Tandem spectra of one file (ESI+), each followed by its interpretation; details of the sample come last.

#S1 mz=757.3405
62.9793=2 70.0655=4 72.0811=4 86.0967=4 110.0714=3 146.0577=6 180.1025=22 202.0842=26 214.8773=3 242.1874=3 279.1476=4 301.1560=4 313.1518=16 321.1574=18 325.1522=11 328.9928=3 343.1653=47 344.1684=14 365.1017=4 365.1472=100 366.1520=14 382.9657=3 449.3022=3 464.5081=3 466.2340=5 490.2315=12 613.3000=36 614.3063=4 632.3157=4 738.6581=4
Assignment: Candidate ion formulas, none certain: C35H53N2O16+ (score 0.09, explains 100%). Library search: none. Retention 4.4 min.

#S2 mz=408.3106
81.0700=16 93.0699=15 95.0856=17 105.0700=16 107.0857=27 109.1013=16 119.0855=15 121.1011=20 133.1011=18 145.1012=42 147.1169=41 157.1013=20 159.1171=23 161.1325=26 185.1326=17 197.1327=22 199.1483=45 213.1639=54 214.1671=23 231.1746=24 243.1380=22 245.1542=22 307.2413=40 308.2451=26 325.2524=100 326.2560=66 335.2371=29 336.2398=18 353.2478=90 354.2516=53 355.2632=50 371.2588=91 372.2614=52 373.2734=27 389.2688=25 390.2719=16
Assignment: C24H42NO4+; most likely C24H38O4 as [M+NH4]+. No structure assigned. Retention 4.3 min.
Fragment ions: 81.0700: C6H9+ | 93.0699: C7H9+ | 95.0856: C7H11+ | 105.0700: C8H9+ | 107.0857: C8H11+ | 109.1013: C8H13+ | 119.0855: C9H11+ | 121.1011: C9H13+ | 133.1011: C10H13+ | 145.1012: C11H13+ | 147.1169: C11H15+ | 157.1013: C12H13+ | 159.1171: C12H15+ | 161.1325: C12H17+ | 185.1326: C14H17+ | 197.1327: C15H17+ | 199.1483: C15H19+ | 213.1639: C16H21+ | 231.1746: C16H23O+ | 307.2413: C23H31+ | 325.2524: C23H33O+ | 355.2632: C24H35O2+ | 373.2734: C24H37O3+
Candidates for C24H38O4 [M+NH4]+, with the chance of each: 0.30 Apocholic acid, CC(CCC(=O)O)C1CCC2=C3CCC4CC(O)CCC4(C)C3CC(O)C21C | 0.70 something else

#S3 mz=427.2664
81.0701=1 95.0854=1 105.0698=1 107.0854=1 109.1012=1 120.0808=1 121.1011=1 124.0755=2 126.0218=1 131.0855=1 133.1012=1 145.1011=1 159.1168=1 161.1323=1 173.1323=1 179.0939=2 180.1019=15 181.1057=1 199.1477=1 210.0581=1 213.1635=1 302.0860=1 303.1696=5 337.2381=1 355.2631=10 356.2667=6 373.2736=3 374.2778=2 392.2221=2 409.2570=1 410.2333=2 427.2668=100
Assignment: The ion is C21H40NaO7+. Another ion of the same compound would help confirm this. Retention 4.3 min.

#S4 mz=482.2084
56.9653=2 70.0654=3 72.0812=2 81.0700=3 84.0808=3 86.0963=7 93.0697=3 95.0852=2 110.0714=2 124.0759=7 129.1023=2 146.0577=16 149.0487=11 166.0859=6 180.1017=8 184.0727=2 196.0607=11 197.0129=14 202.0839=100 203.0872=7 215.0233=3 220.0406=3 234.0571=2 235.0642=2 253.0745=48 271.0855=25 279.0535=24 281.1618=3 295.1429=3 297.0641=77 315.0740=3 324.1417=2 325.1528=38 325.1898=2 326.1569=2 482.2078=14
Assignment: Small ions: 124.0759 C7H10NO+, 86.0963 C5H12N+. No confident formula. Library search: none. Retention 4.4 min.

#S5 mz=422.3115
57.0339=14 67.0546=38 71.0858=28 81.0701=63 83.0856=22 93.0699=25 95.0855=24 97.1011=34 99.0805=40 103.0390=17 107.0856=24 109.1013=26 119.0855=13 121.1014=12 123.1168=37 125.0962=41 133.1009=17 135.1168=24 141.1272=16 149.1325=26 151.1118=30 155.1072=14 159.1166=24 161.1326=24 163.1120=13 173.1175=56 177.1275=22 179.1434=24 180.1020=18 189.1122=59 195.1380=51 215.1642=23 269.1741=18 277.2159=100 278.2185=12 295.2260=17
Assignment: Likely the lipid MG 18:1;O3 (C21H40O7, [M+NH4]+). Retention 4.3 min.
Fragment ions: 57.0339: C3H5O+ | 67.0546: C5H7+ | 71.0858: C5H11+ | 81.0701: C6H9+ | 83.0856: C6H11+ | 93.0699: C7H9+ | 95.0855: C7H11+ | 97.1011: C7H13+ | 99.0805: C6H11O+ | 103.0390: C4H7O3+ | 107.0856: C8H11+ | 109.1013: C8H13+ | 119.0855: C9H11+ | 121.1014: C9H13+ | 123.1168: C9H15+ | 125.0962: C8H13O+ | 133.1009: C10H13+ | 135.1168: C10H15+ | 141.1272: C9H17O+ | 149.1325: C11H17+ | 151.1118: C10H15O+ | 155.1072: C9H15O2+ | 159.1166: C12H15+ | 161.1326: C12H17+ | 163.1120: C11H15O+ | 173.1175: C9H17O3+ | 177.1275: C12H17O+ | 179.1434: C12H19O+ | 180.1020: C10H14NO2+ | 189.1122: C9H17O4+ | 195.1380: C12H19O2+ | 215.1642: C12H23O3+ | 277.2159: C18H29O2+ | 295.2260: C18H31O3+

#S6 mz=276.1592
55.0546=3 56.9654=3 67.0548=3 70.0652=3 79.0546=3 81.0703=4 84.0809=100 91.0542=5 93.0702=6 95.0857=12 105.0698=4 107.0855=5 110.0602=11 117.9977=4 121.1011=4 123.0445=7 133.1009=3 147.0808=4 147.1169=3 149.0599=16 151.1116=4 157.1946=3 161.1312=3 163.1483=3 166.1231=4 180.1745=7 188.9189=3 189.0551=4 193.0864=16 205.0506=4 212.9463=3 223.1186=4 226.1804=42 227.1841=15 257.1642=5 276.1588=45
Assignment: C16H22NO3+; most likely C16H21NO3 as [M+H]+. No structure assigned. Retention 4.3 min.
Fragment ions: 84.0809: C5H10N+ | 91.0542: C7H7+ | 93.0702: C7H9+ | 95.0857: C7H11+ | 107.0855: C8H11+ | 110.0602: C6H8NO+ | 123.0445: C7H7O2+ | 149.0599: C9H9O2+ | 151.1116: C10H15O+ | 166.1231: C10H16NO+ | 193.0864: C11H13O3+ | 276.1588: precursor
Candidates for C16H21NO3 [M+H]+, with the chance of each: 0.21 O=C(CCCCc1ccc(O)c(O)c1)N1C=CCCC1 (in silico) | 0.79 something else

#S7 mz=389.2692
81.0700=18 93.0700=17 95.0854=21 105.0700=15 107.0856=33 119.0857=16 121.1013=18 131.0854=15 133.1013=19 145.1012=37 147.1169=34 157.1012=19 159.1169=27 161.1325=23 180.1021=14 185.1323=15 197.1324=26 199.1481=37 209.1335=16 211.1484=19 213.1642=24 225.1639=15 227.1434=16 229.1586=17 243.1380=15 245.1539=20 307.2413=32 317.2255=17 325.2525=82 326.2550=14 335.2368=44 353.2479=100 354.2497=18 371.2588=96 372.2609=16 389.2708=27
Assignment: The ion is C24H37O4+. Class: Steroids and steroid derivatives. This scan alone may not settle the call. Retention 4.3 min.
Fragment ions: 81.0700: C6H9+ | 93.0700: C7H9+ | 95.0854: C7H11+ | 105.0700: C8H9+ | 107.0856: C8H11+ | 119.0857: C9H11+ | 121.1013: C9H13+ | 131.0854: C10H11+ | 133.1013: C10H13+ | 145.1012: C11H13+ | 147.1169: C11H15+ | 157.1012: C12H13+ | 159.1169: C12H15+ | 161.1325: C12H17+ | 185.1323: C14H17+ | 197.1324: C15H17+ | 199.1481: C15H19+ | 209.1335: C16H17+ | 211.1484: C16H19+ | 213.1642: C16H21+ | 225.1639: C17H21+ | 227.1434: C16H19O+ | 229.1586: C16H21O+ | 243.1380: C16H19O2+ | 245.1539: C16H21O2+ | 307.2413: C23H31+ | 317.2255: C24H29+ | 325.2525: C23H33O+ | 335.2368: C24H31O+ | 353.2479: C24H33O2+ | 371.2588: C24H35O3+ | 389.2708: precursor

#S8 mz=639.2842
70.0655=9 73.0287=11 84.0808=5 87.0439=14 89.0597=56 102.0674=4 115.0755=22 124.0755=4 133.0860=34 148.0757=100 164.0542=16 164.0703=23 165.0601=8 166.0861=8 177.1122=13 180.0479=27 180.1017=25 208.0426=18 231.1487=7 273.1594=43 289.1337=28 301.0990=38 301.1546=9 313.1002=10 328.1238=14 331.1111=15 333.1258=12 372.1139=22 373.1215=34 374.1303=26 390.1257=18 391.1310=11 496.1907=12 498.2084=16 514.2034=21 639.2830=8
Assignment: Tentative composition C33H43N4O7S+. Retention 4.4 min.
Fragment ions: 70.0655: C4H8N+ | 73.0287: C3H5O2+ | 84.0808: C5H10N+ | 87.0439: C4H7O2+ | 115.0755: C6H11O2+ | 124.0755: C7H10NO+ | 148.0757: C9H10NO+ | 164.0703: C9H10NO2+ | 166.0861: C9H12NO2+ | 180.0479: C9H10NOS+ | 180.1017: C10H14NO2+ | 208.0426: C10H10NO2S+ | 231.1487: C14H19N2O+ | 273.1594: C16H21N2O2+ | 301.0990: C13H19NO5S+• | 372.1139: C19H20N2O4S+• | 373.1215: C19H21N2O4S+ | 390.1257: C22H20N3O2S+ | 496.1907: C26H30N3O5S+ | 639.2830: precursor

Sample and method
Species: Homo sapiens
MS platform: Q Exactive
Study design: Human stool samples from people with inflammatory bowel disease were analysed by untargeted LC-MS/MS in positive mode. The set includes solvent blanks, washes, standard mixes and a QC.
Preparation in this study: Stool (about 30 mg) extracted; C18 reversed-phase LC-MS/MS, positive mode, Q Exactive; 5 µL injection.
Clinical group: inflammatory bowel disease
Method: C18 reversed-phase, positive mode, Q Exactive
Material: feces
Study: SEED - Hyperbaric
MassIVE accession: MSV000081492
